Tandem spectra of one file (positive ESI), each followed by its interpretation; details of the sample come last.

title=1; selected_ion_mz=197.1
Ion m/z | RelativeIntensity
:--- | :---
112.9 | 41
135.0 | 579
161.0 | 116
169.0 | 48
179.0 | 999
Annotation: Ion formula probably C11H17O3+. The call may need more than this one scan. RT 523 s.

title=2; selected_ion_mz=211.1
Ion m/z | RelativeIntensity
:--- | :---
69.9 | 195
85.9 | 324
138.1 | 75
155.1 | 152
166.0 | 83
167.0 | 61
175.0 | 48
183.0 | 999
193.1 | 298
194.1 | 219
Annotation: Ion formula probably C10H15N2O3+. The call may need more than this one scan. RT 809 s.

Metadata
Species: Celastrus orbiculatus
MS platform: Thermo LTQ
Title: 20200424 Celastrace orbiculatus CBNU
Repository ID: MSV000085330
